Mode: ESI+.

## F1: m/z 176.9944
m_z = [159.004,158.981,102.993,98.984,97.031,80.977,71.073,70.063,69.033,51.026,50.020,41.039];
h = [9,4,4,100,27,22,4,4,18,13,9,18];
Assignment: Small ions: 41.039 C3H5+. Candidate ion formulas, none certain: C5H6O5P+, score 0.49. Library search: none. tR 476 s.

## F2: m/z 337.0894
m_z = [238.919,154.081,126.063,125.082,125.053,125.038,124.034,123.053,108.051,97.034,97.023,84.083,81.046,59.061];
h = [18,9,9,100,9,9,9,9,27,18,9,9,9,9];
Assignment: Small ions: 81.046 C4H5N2+, 59.061 C2H7N2+. Formula: undetermined. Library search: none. tR 480 s.

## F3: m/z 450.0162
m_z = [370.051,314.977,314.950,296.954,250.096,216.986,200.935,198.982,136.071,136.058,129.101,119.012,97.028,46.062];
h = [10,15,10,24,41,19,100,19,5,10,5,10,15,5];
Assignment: Assigned ions: 370.051 C10H14N5NaO7P+, 97.028 C5H5O2+. Likely Adenosine 5'-diphosphate, Nc1ncnc2c1ncn2C1OC(COP(=O)(O)OP(=O)(O)O)C(O)C1O (C10H15N5O10P2, [M+Na]+). Class: Purine nucleotides. tR 477 s.
Possible structures for C10H15N5O10P2 [M+Na]+ (probability): Adenosine 5'-diphosphate, Nc1ncnc2c1ncn2C1OC(COP(=O)(O)OP(=O)(O)O)C(O)C1O 0.75; not listed 0.25

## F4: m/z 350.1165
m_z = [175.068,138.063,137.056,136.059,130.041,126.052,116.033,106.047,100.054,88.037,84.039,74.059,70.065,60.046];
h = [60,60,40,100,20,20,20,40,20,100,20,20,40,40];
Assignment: Small ions: 116.033 C4H6NO3+, 74.059 C3H8NO+, 70.065 C4H8N+, 60.046 C2H6NO+. Commonly read as 70.065 (proline immonium), though other structures fit. Formula: undetermined. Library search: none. The spectrum may be mixed. tR 475 s.

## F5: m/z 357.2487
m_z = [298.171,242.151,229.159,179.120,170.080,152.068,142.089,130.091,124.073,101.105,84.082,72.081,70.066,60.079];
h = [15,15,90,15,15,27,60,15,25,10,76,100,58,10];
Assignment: Candidate ion formulas, none certain: C17H33N4O4+, score 0.57. Top candidate: [M+H]+ of C17H32N4O4. Under C17H33N4O4+: peaks explained: 84.082 C5H10N+, 72.081 C4H10N+, 70.066 C4H8N+. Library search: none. tR 485 s.

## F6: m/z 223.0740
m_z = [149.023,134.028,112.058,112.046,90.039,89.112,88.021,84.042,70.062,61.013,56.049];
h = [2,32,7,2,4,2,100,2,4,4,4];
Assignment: Fragment formulas: 134.028 C4H8NO2S+, 88.021 C3H6NS+. Likely Cystathionine, NC(CCSCC(N)C(=O)O)C(=O)O (C7H14N2O4S, [M+H]+). Class: Carboxylic acids and derivatives. tR 477 s.
Possible structures for C7H14N2O4S [M+H]+ (probability): Cystathionine, NC(CCSCC(N)C(=O)O)C(=O)O 0.89; not listed 0.11

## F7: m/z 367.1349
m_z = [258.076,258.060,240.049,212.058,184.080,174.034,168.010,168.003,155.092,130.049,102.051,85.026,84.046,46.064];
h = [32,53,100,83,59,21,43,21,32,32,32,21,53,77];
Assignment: Small ions: 84.046 C4H6NO+, 46.064 C2H8N+. Commonly read as 84.046 (glutamate or glutamine fragment), though other structures fit. Candidate ion formulas, none certain: C14H27N2O5S2+, score 0.20. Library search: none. tR 484 s.

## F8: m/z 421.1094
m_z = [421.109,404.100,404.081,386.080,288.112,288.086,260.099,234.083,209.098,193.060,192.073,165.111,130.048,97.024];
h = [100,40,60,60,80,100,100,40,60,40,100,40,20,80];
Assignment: Losses from the precursor: NH3 to 404.081. C10H28N2NaO10P2+; most likely C5H14NO5P as [2M+Na]+. No structure assigned. Another ion of the same compound would help confirm this. tR 480 s.

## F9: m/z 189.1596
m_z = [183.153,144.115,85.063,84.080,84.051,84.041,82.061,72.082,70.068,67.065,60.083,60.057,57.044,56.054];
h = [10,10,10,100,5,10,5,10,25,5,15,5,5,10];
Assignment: Best ion formula, uncertain: C9H21N2O2+. The call may need more than this one scan. tR 483 s.

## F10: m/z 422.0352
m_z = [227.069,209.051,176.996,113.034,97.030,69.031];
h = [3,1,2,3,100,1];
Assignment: Likely Uridine 5'-diphosphate, O=c1ccn(C2OC(COP(=O)(O)OP(=O)(O)O)C(O)C2O)c(=O)[nH]1 (C9H14N2O12P2, [M+NH4]+). Class: Pyrimidine nucleotides. tR 483 s.
Possible structures for C9H14N2O12P2 [M+NH4]+ (probability): Uridine 5'-diphosphate, O=c1ccn(C2OC(COP(=O)(O)OP(=O)(O)O)C(O)C2O)c(=O)[nH]1 0.88; not listed 0.12

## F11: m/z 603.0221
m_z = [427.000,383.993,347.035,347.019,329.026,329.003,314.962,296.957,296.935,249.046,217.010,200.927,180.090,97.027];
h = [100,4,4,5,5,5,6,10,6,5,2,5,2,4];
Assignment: [M+Na]+ of C15H22N2O18P2; a weak lead is Uridine 5'-diphosphoglucuronic acid, O=C(O)C1OC(OP(=O)(O)OP(=O)(O)OCC2OC(n3ccc(=O)[nH]c3=O)C(O)C2O)C(O)C(O)C1O or something close to it. Class: Pyrimidine nucleotides. This scan alone may not settle the call. tR 483 s.
Possible structures for C15H22N2O18P2 [M+Na]+ (probability): Uridine 5'-diphosphoglucuronic acid, O=C(O)C1OC(OP(=O)(O)OP(=O)(O)OCC2OC(n3ccc(=O)[nH]c3=O)C(O)C2O)C(O)C(O)C1O 0.42; O=CC(O)C(O)C(O)C(O)C(=O)OP(=O)(OCC1OC(n2ccc(=O)[nH]c2=O)C(O)C1O)OP(=O)(O)O 0.04; O=C(OP(=O)(OCC1OC(n2ccc(=O)[nH]c2=O)C(O)C1O)OP(=O)(O)O)C1OC(O)C(O)C(O)C1O 0.04; O=C(OC1C(COP(=O)(O)OP(=O)(O)O)OC(n2ccc(=O)[nH]c2=O)C1O)C(=O)C(O)C(O)C(O)CO 0.03; O=C(O)C1OC(n2c(=O)ccn(C3OC(COP(=O)(O)OP(=O)(O)O)C(O)C3O)c2=O)C(O)C(O)C1O (in silico) 0.03; not listed 0.44

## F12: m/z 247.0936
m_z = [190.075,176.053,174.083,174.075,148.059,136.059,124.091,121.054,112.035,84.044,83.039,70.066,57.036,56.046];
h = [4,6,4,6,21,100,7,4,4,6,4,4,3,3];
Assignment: Peaks explained: 84.044 C4H6NO+, 70.066 C4H8N+. Best ion formula, uncertain: C10H11N6O2+. Much of the strong signal is not assigned to this ion. tR 477 s.

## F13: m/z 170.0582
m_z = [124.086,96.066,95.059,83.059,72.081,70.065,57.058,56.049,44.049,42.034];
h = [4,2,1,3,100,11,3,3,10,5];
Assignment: Losses from the precursor: H3PO4 to 72.081. Peaks explained: 72.081 C4H10N+, 70.065 C4H8N+, 44.049 C2H6N+, 42.034 C2H4N+. Likely Demanyl phosphate, CN(C)CCOP(=O)(O)O (C4H12NO4P, [M+H]+). Class: Organic phosphoric acids and derivatives. tR 479 s.
Possible structures for C4H12NO4P [M+H]+ (probability): Demanyl phosphate, CN(C)CCOP(=O)(O)O 0.79; not listed 0.21

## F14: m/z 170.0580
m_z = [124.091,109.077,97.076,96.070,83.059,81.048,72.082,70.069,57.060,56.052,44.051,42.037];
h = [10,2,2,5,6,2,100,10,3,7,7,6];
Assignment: Losses from the precursor: H3PO4 to 72.082. Small ions: 72.082 C4H10N+. Formula: undetermined. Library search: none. tR 478 s.

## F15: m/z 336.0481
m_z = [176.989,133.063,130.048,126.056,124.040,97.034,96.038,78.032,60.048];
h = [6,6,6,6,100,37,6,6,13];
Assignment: Likely nicotinate mononucleotide, O=C([O-])c1ccc[n+](C2OC(COP(=O)(O)O)C(O)C2O)c1 (C11H14NO9P, [M+H]+). Class: Pyrimidine nucleotides. This scan alone may not settle the call. tR 480 s.
Possible structures for C11H14NO9P [M+H]+ (probability): nicotinate mononucleotide, O=C([O-])c1ccc[n+](C2OC(COP(=O)(O)O)C(O)C2O)c1 0.88; not listed 0.12

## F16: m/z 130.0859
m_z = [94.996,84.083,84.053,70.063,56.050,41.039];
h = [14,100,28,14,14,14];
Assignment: Fragments: 56.050 C3H6N+, 41.039 C3H5+. The ion is C6H12NO2+. tR 485 s.

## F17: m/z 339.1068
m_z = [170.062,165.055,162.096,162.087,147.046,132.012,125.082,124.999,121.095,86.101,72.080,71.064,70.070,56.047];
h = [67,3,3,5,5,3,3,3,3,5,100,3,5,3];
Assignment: Likely Demanyl phosphate, CN(C)CCOP(=O)(O)O (C4H12NO4P, [2M+H]+). Class: Organic phosphoric acids and derivatives. Another ion of the same compound would help confirm this. tR 480 s.

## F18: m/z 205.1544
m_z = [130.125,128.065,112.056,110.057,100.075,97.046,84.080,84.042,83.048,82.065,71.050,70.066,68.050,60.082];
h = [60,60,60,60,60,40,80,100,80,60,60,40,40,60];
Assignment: Best ion formula, uncertain: C9H21N2O3+. The call may need more than this one scan. Much of the strong signal is not assigned to this ion. The spectrum may be mixed. tR 483 s.

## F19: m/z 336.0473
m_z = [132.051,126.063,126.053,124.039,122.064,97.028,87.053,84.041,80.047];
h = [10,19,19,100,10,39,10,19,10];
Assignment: Likely nicotinate mononucleotide, O=C([O-])c1ccc[n+](C2OC(COP(=O)(O)O)C(O)C2O)c1 (C11H14NO9P, [M+H]+). Class: Pyrimidine nucleotides. This scan alone may not settle the call. tR 478 s.
Possible structures for C11H14NO9P [M+H]+ (probability): nicotinate mononucleotide, O=C([O-])c1ccc[n+](C2OC(COP(=O)(O)O)C(O)C2O)c1 0.88; not listed 0.12

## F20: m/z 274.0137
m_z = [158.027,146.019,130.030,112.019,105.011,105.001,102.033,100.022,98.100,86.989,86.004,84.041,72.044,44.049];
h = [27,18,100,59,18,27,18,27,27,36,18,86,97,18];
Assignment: Small ions: 72.044 C3H6NO+, 44.049 C2H6N+. Formula: undetermined. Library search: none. tR 477 s.

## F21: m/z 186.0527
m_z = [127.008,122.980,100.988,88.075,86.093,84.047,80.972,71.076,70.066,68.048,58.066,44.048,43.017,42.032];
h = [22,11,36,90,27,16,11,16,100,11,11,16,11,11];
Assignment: Losses from the precursor: H3PO4 to 88.075. Peaks explained: 88.075 C4H10NO+, 70.066 C4H8N+, 58.066 C3H8N+, 43.017 C2H3O+. [M+H]+ of C4H12NO5P; best candidate, uncertain: 2-(2-hydroxyethylamino)ethyl dihydrogen phosphate, O=P(O)(O)OCCNCCO. Class: Organic phosphoric acids and derivatives. The spectrum may be mixed. tR 476 s.
Possible structures for C4H12NO5P [M+H]+ (probability): 2-(2-hydroxyethylamino)ethyl dihydrogen phosphate, O=P(O)(O)OCCNCCO 0.51; not listed 0.49

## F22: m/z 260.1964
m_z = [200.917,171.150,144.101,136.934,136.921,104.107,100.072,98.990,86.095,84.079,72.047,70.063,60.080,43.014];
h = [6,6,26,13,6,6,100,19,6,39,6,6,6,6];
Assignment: Small ions: 171.150 C9H19N2O+, 104.107 C5H14NO+, 84.079 C5H10N+, 60.080 C3H10N+. Commonly read as 84.079 (lysine or pipecolate immonium), though other structures fit. Formula: undetermined. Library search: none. tR 485 s.

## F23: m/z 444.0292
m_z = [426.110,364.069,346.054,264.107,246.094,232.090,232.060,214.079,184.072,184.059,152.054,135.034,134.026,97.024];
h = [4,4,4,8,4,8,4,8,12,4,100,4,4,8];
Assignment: [M+H]+ of C10H15N5O11P2; best candidate, uncertain: Guanosine diphosphate, Nc1nc(=O)c2ncn(C3OC(COP(=O)(O)OP(=O)(O)O)C(O)C3O)c2[nH]1. Class: Purine nucleotides. This scan alone may not settle the call. tR 477 s.
Possible structures for C10H15N5O11P2 [M+H]+ (probability): Guanosine diphosphate, Nc1nc(=O)c2ncn(C3OC(COP(=O)(O)OP(=O)(O)O)C(O)C3O)c2[nH]1 0.67; not listed 0.33

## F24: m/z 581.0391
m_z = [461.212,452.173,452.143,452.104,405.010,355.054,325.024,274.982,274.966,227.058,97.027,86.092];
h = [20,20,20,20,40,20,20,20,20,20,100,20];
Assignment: Losses from the precursor: C6H8O6 to 405.010. [M+H]+ of C15H22N2O18P2; a weak lead is Uridine 5'-diphosphoglucuronic acid, O=C(O)C1OC(OP(=O)(O)OP(=O)(O)OCC2OC(n3ccc(=O)[nH]c3=O)C(O)C2O)C(O)C(O)C1O or something close to it. Class: Pyrimidine nucleotides. tR 482 s.
Possible structures for C15H22N2O18P2 [M+H]+ (probability): Uridine 5'-diphosphoglucuronic acid, O=C(O)C1OC(OP(=O)(O)OP(=O)(O)OCC2OC(n3ccc(=O)[nH]c3=O)C(O)C2O)C(O)C(O)C1O 0.33; O=CC(O)C(O)C(O)C(OP(=O)(OCC1OC(n2ccc(=O)[nH]c2=O)C(O)C1O)OP(=O)(O)O)C(=O)O 0.04; not listed 0.63

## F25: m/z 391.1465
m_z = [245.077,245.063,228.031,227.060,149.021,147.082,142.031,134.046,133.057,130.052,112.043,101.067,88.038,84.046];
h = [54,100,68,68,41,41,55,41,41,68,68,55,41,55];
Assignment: Small ions: 88.038 C3H6NO2+, 84.046 C4H6NO+. Commonly read as 84.046 (glutamate or glutamine fragment), though other structures fit. Formula: undetermined. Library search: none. The spectrum may be mixed. tR 475 s.

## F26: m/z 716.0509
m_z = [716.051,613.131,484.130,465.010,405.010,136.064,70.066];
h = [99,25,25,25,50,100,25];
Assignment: Best ion formula, uncertain: C24H25N5O15P3+. The spectrum may be mixed. tR 481 s.
Possible structures for C24H24N5O15P3 [M+H]+ (probability): 3'-O-(4-Benzoyl)benzoyl ATP, Nc1ncnc2c1ncn2C1OC(COP(=O)(O)OP(=O)(O)OP(=O)(O)O)C(OC(=O)c2ccc(C(=O)c3ccccc3)cc2)C1O 0.50; not listed 0.50

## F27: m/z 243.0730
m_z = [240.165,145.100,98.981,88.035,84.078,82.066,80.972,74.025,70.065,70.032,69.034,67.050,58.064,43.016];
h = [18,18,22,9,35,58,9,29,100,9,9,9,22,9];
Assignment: Small ions: 82.066 C5H8N+, 70.065 C4H8N+, 58.064 C3H8N+. Commonly read as 70.065 (proline immonium), though other structures fit. Formula: undetermined. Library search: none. The spectrum may be mixed. tR 482 s.

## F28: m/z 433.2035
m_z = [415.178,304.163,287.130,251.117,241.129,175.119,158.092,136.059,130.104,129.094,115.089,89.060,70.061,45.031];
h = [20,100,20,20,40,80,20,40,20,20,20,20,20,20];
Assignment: Losses from the precursor: C5H7NO3 to 304.163. Small ions: 89.060 C4H9O2+. Commonly read as 89.060 (polyethylene glycol unit), though other structures fit. Formula: undetermined. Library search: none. tR 486 s.

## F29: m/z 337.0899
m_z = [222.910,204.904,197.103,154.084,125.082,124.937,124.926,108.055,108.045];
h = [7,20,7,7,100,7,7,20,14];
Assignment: Candidate ion formulas, none certain: C10H18N4O7P+, score 0.09. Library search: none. The spectrum may be mixed. tR 475 s.

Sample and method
Sample origin: Homo sapiens
MS platform: ABI Sciex 6600 TripleTOF
Genotype: circLARP2 knockout
Strain: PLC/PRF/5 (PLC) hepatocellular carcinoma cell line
Material: Cultured cells
Sample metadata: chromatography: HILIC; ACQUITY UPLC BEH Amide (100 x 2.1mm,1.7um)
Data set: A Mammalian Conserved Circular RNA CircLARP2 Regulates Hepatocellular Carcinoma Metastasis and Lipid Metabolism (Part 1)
